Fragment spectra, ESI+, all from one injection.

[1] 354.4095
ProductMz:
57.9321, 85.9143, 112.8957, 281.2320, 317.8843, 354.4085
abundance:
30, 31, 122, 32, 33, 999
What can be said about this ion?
Tentative composition C24H52N+. Retention 2.8 min.

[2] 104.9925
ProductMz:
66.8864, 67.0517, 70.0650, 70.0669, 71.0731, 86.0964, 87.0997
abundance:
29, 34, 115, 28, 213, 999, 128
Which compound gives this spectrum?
Not annotated. Retention 2.9 min.

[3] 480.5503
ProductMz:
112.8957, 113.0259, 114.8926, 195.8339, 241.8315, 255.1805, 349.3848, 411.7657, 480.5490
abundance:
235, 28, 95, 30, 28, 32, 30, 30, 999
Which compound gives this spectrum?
Likely inorganic or metal-containing ion. Confidence 0.65. Retention 3.5 min.

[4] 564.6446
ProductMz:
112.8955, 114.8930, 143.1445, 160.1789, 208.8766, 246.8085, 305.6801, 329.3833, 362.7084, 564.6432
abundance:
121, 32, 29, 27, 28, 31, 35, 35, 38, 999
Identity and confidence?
Likely inorganic or metal-containing ion. Confidence 0.65. Retention 4.0 min.

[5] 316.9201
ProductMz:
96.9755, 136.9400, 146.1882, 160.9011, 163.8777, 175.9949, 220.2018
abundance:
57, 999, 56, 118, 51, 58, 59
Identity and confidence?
Likely inorganic or metal-containing ion. Confidence 0.65. Retention 5.1 min.

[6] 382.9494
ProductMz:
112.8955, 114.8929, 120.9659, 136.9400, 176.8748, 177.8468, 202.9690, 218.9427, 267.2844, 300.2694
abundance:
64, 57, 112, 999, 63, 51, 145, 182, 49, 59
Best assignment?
Likely inorganic or metal-containing ion. Confidence 0.80. Retention 5.2 min.

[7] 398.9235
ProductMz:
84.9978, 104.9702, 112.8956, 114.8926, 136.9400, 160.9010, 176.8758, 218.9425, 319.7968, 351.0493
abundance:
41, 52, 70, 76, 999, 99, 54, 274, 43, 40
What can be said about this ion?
Likely inorganic or metal-containing ion. Confidence 0.80. Retention 5.2 min.

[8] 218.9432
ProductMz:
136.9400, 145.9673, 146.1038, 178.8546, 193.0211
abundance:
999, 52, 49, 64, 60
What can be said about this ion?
Likely inorganic or metal-containing ion. Confidence 0.65. Retention 5.3 min.

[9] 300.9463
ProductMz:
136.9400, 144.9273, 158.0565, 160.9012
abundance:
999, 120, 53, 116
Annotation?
Reads as salt cluster ion (C6H9O6Na2K2+). A better scan would help confirm this. Confidence 0.95. Retention 5.6 min.

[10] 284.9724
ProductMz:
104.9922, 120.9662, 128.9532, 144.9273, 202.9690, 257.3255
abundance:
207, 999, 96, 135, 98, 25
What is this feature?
Likely inorganic or metal-containing ion. Confidence 0.80. Retention 5.8 min.

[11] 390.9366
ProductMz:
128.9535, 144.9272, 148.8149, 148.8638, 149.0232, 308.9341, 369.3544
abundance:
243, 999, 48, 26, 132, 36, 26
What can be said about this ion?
Likely inorganic or metal-containing ion. Confidence 0.80. Retention 5.9 min.

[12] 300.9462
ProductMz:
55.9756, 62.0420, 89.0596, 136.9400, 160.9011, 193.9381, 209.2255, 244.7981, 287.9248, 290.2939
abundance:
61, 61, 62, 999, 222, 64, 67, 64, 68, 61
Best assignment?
Reads as salt cluster ion (C6H9O6Na2K2+). A better scan would help confirm this. Confidence 0.95. Retention 6.0 min.

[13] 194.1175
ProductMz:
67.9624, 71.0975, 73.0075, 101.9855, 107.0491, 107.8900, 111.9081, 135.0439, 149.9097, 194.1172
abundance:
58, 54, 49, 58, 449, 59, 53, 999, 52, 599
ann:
-, -, -, -, C7H7O+ (C4H9NO lost), -, -, C8H7O2+ (C3H9N lost), -, C11H16NO2+ precursor
What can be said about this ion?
Tentative composition C11H16NO2+. Confidence 0.85. Retention 6.1 min.

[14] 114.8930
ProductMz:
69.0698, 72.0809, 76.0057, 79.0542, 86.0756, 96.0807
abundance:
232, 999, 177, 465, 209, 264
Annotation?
Unassigned. Retention 6.1 min.

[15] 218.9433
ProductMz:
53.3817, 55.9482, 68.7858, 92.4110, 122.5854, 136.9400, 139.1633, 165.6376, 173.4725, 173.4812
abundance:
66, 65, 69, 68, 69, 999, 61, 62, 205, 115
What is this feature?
Reads as salt cluster ion (C4H6O4NaK2+). A better scan would help confirm this. Confidence 0.94. Retention 6.2 min.

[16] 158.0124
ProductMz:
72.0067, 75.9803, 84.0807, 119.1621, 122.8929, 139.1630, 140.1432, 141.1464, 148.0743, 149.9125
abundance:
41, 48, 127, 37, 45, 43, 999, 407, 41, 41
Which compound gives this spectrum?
Unknown. Retention 7.2 min.

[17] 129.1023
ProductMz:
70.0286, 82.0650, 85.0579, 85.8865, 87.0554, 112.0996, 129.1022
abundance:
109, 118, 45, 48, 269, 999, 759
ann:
C3H4NO+ (C3H9N lost), C5H8N+ (CH5NO lost), -, -, C3H7N2O+ (C3H6 lost), -, C6H13N2O+ precursor
What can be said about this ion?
C6H13N2O+; most likely C6H12N2O as [M+H]+. No structure assigned. Confidence 0.86. Retention 7.2 min.
Chance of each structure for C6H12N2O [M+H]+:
N-(3,4,5,6-tetrahydro-2H-azepin-7-yl)hydroxylamine, ONC1=NCCCCC1, p=0.20
1-oxido-2-aza-1-azoniabicyclo[2.2.2]octane, [O-][N+]12CCC(CC1)CN2, p=0.04
none of these, p=0.76

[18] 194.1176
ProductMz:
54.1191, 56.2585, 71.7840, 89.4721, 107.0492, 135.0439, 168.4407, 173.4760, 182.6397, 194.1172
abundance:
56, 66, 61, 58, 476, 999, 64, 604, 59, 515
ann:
-, -, -, -, C7H7O+ (C4H9NO lost), C8H7O2+ (C3H9N lost), -, -, -, C11H16NO2+ precursor
Identity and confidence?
The ion is C11H16NO2+. Confidence 0.99. Retention 7.4 min.

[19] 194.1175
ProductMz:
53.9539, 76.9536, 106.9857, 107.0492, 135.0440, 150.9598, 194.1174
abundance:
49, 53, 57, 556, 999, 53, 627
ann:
-, -, -, C7H7O+ (C4H9NO lost), C8H7O2+ (C3H9N lost), -, C11H16NO2+ precursor
What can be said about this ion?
Tentative composition C11H16NO2+. Confidence 0.72. Retention 9.0 min.

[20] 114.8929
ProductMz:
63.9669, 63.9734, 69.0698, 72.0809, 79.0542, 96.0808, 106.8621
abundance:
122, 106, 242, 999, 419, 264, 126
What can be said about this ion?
Not annotated. Retention 9.9 min.

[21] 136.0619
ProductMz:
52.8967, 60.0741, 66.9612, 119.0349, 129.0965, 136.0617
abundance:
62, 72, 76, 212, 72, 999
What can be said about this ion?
The ion is C5H6N5+. Retention 10.0 min.

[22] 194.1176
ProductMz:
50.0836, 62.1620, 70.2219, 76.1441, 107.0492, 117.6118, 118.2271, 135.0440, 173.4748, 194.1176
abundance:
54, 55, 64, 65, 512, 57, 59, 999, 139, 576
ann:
-, -, -, -, C7H7O+ (C4H9NO lost), -, -, C8H7O2+ (C3H9N lost), -, C11H16NO2+ precursor
Best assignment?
The ion is C11H16NO2+. Confidence 0.99. Retention 10.7 min.

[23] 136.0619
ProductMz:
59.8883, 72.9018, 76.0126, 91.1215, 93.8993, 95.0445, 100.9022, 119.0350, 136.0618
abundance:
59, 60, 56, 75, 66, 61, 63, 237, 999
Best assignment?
The ion is C5H6N5+. Retention 11.9 min.

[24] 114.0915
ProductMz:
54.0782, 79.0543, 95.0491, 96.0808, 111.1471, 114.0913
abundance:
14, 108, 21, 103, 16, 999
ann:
-, C6H7+ (H2O + NH3 lost), -, C6H10N+ (H2O lost), -, C6H12NO+ precursor
Best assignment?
C6H12NO+; most likely C6H11NO as [M+H]+. No structure assigned. Confidence 0.78. Retention 12.2 min.
Chance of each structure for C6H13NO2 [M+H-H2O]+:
Leucine, CC(C)CC(N)C(=O)O, p=0.11
none of these, p=0.89

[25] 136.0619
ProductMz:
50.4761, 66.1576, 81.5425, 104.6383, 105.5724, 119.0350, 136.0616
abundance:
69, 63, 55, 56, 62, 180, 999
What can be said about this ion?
The ion is C5H6N5+. A better scan would help confirm this. Retention 12.6 min.

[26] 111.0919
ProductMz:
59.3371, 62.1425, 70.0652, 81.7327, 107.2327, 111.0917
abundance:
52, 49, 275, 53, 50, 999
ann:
-, -, C4H8N+ (C2H3N lost), -, -, C6H11N2+ precursor
What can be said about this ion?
The ion is C6H11N2+. A better scan would help confirm this. Confidence 0.98. Retention 13.2 min.

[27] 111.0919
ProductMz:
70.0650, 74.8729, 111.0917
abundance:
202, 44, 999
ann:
C4H8N+ (C2H3N lost), -, C6H11N2+ precursor
What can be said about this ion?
The ion is C6H11N2+. A better scan would help confirm this. Confidence 0.97. Retention 13.9 min.

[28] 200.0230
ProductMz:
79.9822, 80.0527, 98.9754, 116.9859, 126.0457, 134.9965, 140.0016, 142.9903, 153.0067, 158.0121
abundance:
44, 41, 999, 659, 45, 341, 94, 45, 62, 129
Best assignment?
Likely inorganic or metal-containing ion. Confidence 0.80. Retention 14.1 min.

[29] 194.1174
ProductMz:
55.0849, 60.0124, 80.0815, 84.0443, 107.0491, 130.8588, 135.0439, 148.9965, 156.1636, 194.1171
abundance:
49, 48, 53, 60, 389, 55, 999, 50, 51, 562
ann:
-, -, -, C4H6NO+ (C7H10O lost), C7H7O+ (C4H9NO lost), -, C8H7O2+ (C3H9N lost), -, -, C11H16NO2+ precursor
Which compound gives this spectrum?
Tentative composition C11H16NO2+. Confidence 0.72. Retention 14.2 min.

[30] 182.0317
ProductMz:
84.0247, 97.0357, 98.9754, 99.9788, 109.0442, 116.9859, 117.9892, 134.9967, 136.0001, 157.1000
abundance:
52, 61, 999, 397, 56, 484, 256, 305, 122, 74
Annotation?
Likely inorganic or metal-containing ion. Confidence 0.80. Retention 14.4 min.

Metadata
Instrument: Thermo Fusion
Material: metabolite standards
Method: positive ion mode
Run type: standard
Title: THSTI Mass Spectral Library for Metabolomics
